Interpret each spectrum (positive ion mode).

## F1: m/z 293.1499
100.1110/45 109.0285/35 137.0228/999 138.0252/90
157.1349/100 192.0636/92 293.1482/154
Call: Likely formula C15H20N2O4 ([M+H]+, ion C15H21N2O4+). It comes off at 5.3 min.
Peak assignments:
100.1110 C6H14N+ (loss of C9H7NO4)
137.0228 C7H5O3+ (loss of C8H16N2O)
293.1482 C15H21N2O4+ precursor

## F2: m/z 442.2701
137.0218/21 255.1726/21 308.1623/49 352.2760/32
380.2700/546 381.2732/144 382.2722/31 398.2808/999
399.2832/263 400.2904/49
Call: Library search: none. Formula candidates: C25H36N3O4+ (score 0.22, explains 62%). It comes off at 5.1 min.

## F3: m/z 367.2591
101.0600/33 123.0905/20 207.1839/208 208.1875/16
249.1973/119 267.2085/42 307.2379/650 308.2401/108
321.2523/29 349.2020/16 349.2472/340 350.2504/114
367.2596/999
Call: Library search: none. No formula scored well. Losses from the precursor: H2O to 349.2472, C2H4O2 to 307.2379. Fragments with one fitting formula: 101.0600 C5H9O2+. It comes off at 5.0 min.

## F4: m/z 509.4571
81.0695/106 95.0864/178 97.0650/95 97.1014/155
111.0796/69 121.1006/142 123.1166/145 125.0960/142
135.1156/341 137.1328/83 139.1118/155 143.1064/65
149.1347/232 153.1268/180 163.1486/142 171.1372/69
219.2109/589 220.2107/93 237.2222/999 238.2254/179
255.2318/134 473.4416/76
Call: The ion is C32H61O4+. Likely class: Fatty Acyls. It comes off at 8.4 min.
Peak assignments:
81.0695 C6H9+
97.0650 C6H9O+
97.1014 C7H13+
111.0796 C7H11O+
121.1006 C9H13+
123.1166 C9H15+
125.0960 C8H13O+
135.1156 C10H15+
137.1328 C10H17+
139.1118 C9H15O+
143.1064 C8H15O2+
153.1268 C10H17O+
163.1486 C12H19+
171.1372 C10H19O2+
219.2109 C16H27+
255.2318 C16H31O2+

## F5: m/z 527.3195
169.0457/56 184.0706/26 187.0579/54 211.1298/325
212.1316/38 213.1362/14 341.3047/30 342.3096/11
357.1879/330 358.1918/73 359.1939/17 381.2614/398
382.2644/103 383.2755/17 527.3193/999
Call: Likely Rha-C10-C10, CCCCCCCC(CC(=O)O)OC(=O)CC(CCCCCCC)OC1OC(C)C(O)C(O)C1O or a close isomer (C26H48O9, [M+Na]+). Likely class: Fatty Acyls. It comes off at 7.5 min.
Chance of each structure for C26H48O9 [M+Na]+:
Rha-C10-C10, CCCCCCCC(CC(=O)O)OC(=O)CC(CCCCCCC)OC1OC(C)C(O)C(O)C1O (0.81)
not listed (0.19)
Peak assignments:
187.0579 C6H12NaO5+
211.1298 C10H20NaO3+
341.3047 C21H41O3+ (loss of C5H7NaO6)
357.1879 C16H30NaO7+ (loss of C10H18O2)
381.2614 C20H38NaO5+ (loss of C6H10O4)
383.2755 C20H40NaO5+ (loss of C6H8O4)
527.3193 C26H48NaO9+ precursor

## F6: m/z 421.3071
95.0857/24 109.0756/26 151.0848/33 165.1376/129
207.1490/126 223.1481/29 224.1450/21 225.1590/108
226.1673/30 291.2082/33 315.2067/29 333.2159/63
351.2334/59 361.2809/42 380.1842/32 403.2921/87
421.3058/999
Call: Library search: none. Formula candidates: C24H41N2O4+ (score 0.21, explains 55%). Fragments with one fitting formula: 165.1376 C10H17N2+, 109.0756 C6H9N2+, 95.0857 C7H11+. It comes off at 6.4 min.

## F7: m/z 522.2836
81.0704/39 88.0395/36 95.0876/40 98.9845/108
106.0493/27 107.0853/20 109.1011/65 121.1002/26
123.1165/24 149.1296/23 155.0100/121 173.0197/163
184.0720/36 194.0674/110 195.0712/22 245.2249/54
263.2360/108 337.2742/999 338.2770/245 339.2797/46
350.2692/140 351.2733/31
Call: Likely the lipid LPS 18:2 (C24H44NO9P, [M+H]+). It comes off at 6.6 min.
Peak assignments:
98.9845 H4O4P+
109.1011 C8H13+
155.0100 C3H8O5P+
173.0197 C3H10O6P+
245.2249 C18H29+
263.2360 C18H31O+
337.2742 C21H37O3+ (loss of C3H8NO6P)
350.2692 C21H36NO3+ (loss of C3H9O6P)

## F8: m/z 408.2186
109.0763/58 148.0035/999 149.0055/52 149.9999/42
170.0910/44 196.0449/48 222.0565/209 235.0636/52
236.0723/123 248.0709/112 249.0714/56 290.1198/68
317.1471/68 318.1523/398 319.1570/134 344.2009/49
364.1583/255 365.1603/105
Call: Tentatively the lipid FA 18:3 amide of taurine (C20H35NO4S, [M+Na]+). It comes off at 6.5 min.
Peak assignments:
149.9999 C7H4NOS+
248.0709 C11H15NNaO2S+ (loss of C9H20O2)
344.2009 C19H31NNaOS+ (loss of CH2O2 + H2O)

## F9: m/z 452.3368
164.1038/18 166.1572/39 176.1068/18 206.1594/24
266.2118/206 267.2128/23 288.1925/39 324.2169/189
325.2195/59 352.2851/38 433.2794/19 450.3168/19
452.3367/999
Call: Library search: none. Formula candidates: C26H46NO5+ (score 0.58, explains 60%). The first would be C26H45NO5 as [M+H]+. If C26H46NO5+: main product ions: 352.2851 C21H38NO3+, 324.2169 C18H30NO4+, 266.2118 C16H28NO2+, 176.1068 C11H14NO+. It comes off at 5.5 min.

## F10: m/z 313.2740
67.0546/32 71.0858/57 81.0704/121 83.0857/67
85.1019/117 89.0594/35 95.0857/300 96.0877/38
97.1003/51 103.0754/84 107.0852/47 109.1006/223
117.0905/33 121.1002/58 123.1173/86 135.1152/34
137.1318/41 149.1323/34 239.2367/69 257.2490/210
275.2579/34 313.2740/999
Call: Tentatively the lipid MG 16:0 (C19H38O4, [M+H-H2O]+). It comes off at 8.4 min.
Peak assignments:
67.0546 C5H7+
71.0858 C5H11+
81.0704 C6H9+
83.0857 C6H11+
85.1019 C6H13+
95.0857 C7H11+
97.1003 C7H13+
103.0754 C5H11O2+
107.0852 C8H11+
109.1006 C8H13+
117.0905 C6H13O2+ (loss of C13H24O)
121.1002 C9H13+ (loss of C10H24O3)
123.1173 C9H15+ (loss of C10H22O3)
137.1318 C10H17+ (loss of C9H20O3)
149.1323 C11H17+ (loss of C8H20O3)
239.2367 C16H31O+ (loss of C3H6O2)
275.2579 C16H35O3+ (loss of C3H2)
313.2740 C19H37O3+ precursor

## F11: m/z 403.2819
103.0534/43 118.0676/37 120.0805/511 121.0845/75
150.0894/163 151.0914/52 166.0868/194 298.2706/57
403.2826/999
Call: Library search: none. No formula scored well. Fragments with one fitting formula: 120.0805 C8H10N+, 103.0534 C8H7+. Often a marker: 120.0805 (phenylalanine immonium); isomers are possible. It comes off at 8.4 min.

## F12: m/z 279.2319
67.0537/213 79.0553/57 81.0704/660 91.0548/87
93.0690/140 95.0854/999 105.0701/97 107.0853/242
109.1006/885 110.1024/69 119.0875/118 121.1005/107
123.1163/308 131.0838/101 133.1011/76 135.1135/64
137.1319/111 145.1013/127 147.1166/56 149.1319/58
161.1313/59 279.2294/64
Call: Likely the lipid FA 18:3 (C18H30O2, [M+H]+). It comes off at 6.9 min.
Peak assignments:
67.0537 C5H7+
81.0704 C6H9+ (loss of C12H22O2)
91.0548 C7H7+ (loss of C11H24O2)
93.0690 C7H9+ (loss of C11H22O2)
95.0854 C7H11+ (loss of C11H20O2)
105.0701 C8H9+ (loss of C10H22O2)
107.0853 C8H11+ (loss of C10H20O2)
109.1006 C8H13+ (loss of C10H18O2)
121.1005 C9H13+ (loss of C9H18O2)
123.1163 C9H15+ (loss of C9H16O2)
133.1011 C10H13+ (loss of C8H18O2)
137.1319 C10H17+ (loss of C8H14O2)
145.1013 C11H13+ (loss of C7H18O2)
147.1166 C11H15+ (loss of C7H16O2)
149.1319 C11H17+ (loss of C7H14O2)
161.1313 C12H17+ (loss of C6H14O2)
279.2294 C18H31O2+ precursor

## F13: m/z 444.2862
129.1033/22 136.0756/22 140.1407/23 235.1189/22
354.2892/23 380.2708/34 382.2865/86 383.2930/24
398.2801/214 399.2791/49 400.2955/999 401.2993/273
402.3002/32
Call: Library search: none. Formula candidates: C25H38N3O4+ (score 0.73, explains 52%). The first would be C25H37N3O4 as [M+H]+. If C25H38N3O4+: fragments: 400.2955 C24H38N3O2+, 398.2801 C24H36N3O2+. Losses from the precursor: CO2 to 400.2955, CH2O2 to 398.2801. It comes off at 5.2 min.

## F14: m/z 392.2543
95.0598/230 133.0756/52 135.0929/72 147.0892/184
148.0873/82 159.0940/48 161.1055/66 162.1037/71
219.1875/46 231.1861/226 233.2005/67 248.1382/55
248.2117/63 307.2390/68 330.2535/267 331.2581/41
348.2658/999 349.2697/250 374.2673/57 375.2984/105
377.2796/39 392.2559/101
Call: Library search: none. No formula scored well. Fragments with one fitting formula: 133.0756 C8H9N2+, 95.0598 C5H7N2+. It comes off at 5.5 min.

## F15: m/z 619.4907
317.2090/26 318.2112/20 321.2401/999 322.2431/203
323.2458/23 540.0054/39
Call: Tentative composition C36H68NaO6+. It comes off at 7.3 min.
Peak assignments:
321.2401 C18H34NaO3+

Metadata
Source given for the study: food metagenome
Acquired on: maXis
Study design: Food and beverage samples (tea, coffee, tomato, meat, milk and yogurt) were profiled by untargeted LC-MS/MS as part of a FoodOmics class project. The design is mainly a survey of food types, with some time-course tomato samples.
Preparation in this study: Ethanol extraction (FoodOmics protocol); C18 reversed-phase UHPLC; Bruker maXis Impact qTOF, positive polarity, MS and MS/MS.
Run details: method: C18 reversed-phase UHPLC, maXis Impact, positive mode; extract: ethanol; material: turkey
Study: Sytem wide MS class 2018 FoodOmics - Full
